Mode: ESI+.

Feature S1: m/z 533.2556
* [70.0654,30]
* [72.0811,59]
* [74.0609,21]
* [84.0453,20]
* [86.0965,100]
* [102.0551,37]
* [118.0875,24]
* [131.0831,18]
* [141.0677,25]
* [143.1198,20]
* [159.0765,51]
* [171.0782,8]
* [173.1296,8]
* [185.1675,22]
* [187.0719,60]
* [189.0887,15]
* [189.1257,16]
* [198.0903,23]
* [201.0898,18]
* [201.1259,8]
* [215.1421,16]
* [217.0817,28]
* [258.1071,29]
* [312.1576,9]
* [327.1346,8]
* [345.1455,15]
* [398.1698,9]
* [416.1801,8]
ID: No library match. No confident formula. By mass alone: 159.0765 C6H11N2O3+, 102.0551 C4H8NO2+, 86.0965 C5H12N+, 84.0453 C4H6NO+, 74.0609 C3H8NO+, 72.0811 C4H10N+, 70.0654 C4H8N+. Possible markers: 86.0965 (leucine or isoleucine immonium), 84.0453 (glutamate or glutamine fragment), 70.0654 (proline immonium). It comes off at 45 s.

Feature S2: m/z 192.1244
* [58.0655,39] [C3H8N+]
* [70.0654,28] [C4H8N+]
* [72.0811,18] [C4H10N+]
* [74.0609,9]
* [84.0452,9]
* [84.0809,53] [C5H10N+]
* [86.0965,46] [C5H12N+]
* [87.1001,4]
* [93.0706,4]
* [107.0498,8]
* [109.9596,8]
* [110.0716,16] [C5H8N3+]
* [120.0809,25]
* [129.1026,22]
* [130.0868,15]
* [135.0442,100]
* [136.0493,4]
* [142.9792,7]
* [147.1152,9]
* [149.0612,4]
* [149.9632,4]
* [152.0721,4]
* [153.0561,4]
* [154.9422,6]
* [170.9752,13]
* [172.9530,21]
* [175.1189,18]
* [188.9259,5]
ID: Ion formula probably C9H14N5+. It comes off at 71 s.

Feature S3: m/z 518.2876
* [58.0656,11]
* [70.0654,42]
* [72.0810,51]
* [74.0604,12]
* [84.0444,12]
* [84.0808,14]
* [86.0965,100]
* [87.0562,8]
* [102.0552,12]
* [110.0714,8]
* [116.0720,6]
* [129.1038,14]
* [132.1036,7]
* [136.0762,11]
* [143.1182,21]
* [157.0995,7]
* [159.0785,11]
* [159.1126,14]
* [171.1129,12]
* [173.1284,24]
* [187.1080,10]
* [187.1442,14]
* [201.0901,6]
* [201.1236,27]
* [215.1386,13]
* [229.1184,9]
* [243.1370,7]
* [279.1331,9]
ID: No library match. No confident formula. By mass alone: 143.1182 C7H15N2O+, 136.0762 C8H10NO+, 102.0552 C4H8NO2+, 87.0562 C3H7N2O+, 86.0965 C5H12N+, 84.0808 C5H10N+, 84.0444 C4H6NO+, 74.0604 C3H8NO+, 72.0810 C4H10N+, 70.0654 C4H8N+, 58.0656 C3H8N+. Possible markers: 86.0965 (leucine or isoleucine immonium), 70.0654 (proline immonium). It comes off at 118 s.

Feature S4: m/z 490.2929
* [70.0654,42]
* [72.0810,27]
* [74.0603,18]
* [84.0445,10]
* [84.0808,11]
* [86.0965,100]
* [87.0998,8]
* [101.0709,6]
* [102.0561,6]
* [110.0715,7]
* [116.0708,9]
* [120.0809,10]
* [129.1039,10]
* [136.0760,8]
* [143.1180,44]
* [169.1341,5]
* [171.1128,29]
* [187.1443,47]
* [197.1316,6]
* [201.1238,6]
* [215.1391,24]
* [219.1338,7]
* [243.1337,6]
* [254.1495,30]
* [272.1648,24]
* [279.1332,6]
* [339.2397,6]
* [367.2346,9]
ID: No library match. No confident formula. By mass alone: 169.1341 C9H17N2O+, 136.0760 C8H10NO+, 120.0809 C8H10N+, 116.0708 C5H10NO2+, 101.0709 C4H9N2O+, 86.0965 C5H12N+, 84.0808 C5H10N+, 84.0445 C4H6NO+, 74.0603 C3H8NO+, 72.0810 C4H10N+, 70.0654 C4H8N+. Possible markers: 86.0965 (leucine or isoleucine immonium), 70.0654 (proline immonium). It comes off at 123 s.

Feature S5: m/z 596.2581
* [70.0654,38] [C4H8N+]
* [72.0811,18] [C4H10N+]
* [86.0965,45] [C5H12N+]
* [107.0869,8]
* [120.0808,19] [C8H10N+]
* [126.0221,98] [C2H8NO3S+]
* [136.0775,9]
* [145.1032,9]
* [148.0058,9] [C4H6NO3S+]
* [157.1030,8]
* [159.1172,14] [C12H15+]
* [185.1349,8] [C11H21S+]
* [199.1485,16] [C15H19+]
* [208.0644,25] [C7H14NO4S+]
* [209.1327,40] [C16H17+]
* [210.1361,18]
* [211.1496,11]
* [213.1642,15] [C16H21+]
* [227.1435,26] [C16H19O+]
* [227.1827,14] [C14H27S+]
* [241.1985,9] [C15H29S+]
* [319.2419,30] [C24H31+]
* [320.2466,10]
* [337.2522,65] [C24H33O+]
* [338.2552,22]
* [462.2677,100] [C22H40NO9+]
* [463.2698,33]
* [480.2818,11]
ID: [M+H]+ of C26H45NO10S2; a weak lead is 3-Sulfocholyltaurine, CC(CCC(=O)NCCS(=O)(=O)O)C1CCC2C3C(O)CC4CC(OS(=O)(=O)O)CCC4(C)C3CC(O)C12C or something close to it. It comes off at 179 s.
Structure candidates for C26H45NO10S2 [M+H]+, most likely first: 0.22 3-Sulfocholyltaurine, CC(CCC(=O)NCCS(=O)(=O)O)C1CCC2C3C(O)CC4CC(OS(=O)(=O)O)CCC4(C)C3CC(O)C12C | 0.12 CC(CCC(=O)NCCS(=O)(=O)O)C1CCC2C3C(OS(=O)(=O)O)CC4CC(O)CCC4(C)C3CC(O)C12C | 0.04 CC(CCC(=O)NCCS(=O)(=O)O)C1CCC2C3C(OS(=O)(=O)O)C(O)C4CC(O)CCC4(C)C3CCC12C | 0.62 other

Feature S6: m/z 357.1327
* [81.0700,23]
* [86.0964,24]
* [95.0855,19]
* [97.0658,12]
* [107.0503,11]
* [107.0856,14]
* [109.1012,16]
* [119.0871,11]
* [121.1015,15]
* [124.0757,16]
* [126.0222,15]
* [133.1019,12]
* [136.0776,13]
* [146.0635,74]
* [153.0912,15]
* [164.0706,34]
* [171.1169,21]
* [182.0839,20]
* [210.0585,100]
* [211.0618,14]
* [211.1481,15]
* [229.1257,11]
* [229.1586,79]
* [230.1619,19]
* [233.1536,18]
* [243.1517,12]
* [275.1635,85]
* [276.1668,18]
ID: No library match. No confident formula. By mass alone: 171.1169 C13H15+, 133.1019 C10H13+, 121.1015 C9H13+, 109.1012 C8H13+, 107.0856 C8H11+, 97.0658 C6H9O+, 95.0855 C7H11+, 86.0964 C5H12N+, 81.0700 C6H9+. Possible markers: 86.0964 (leucine or isoleucine immonium). It comes off at 189 s.

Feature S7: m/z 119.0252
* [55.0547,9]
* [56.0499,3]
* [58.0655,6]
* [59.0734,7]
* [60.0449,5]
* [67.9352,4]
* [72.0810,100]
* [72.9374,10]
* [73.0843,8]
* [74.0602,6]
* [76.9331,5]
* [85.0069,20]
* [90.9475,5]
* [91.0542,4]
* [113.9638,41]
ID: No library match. No confident formula. By mass alone: 55.0547 C4H7+. It comes off at 481 s.

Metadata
Source: Mus musculus
Instrument: Q-Exactive
Study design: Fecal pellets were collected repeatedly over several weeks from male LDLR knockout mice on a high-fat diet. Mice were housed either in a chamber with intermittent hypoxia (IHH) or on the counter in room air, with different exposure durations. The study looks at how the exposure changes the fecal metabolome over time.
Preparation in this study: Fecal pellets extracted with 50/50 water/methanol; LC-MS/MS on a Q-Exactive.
Treatment: intermittent hypoxia (IHH)
Medium: high-fat diet
Genotype: LDLR knockout
Setting: In chamber
Extract: 50/50 water/methanol
Material: feces
Cage: 1
Dose: 8 weeks
Latitude and longitude as deposited: 32.84 N, 117.26 W
Time: collection 15
Title: Mouse Fecal Metabolites
Accession: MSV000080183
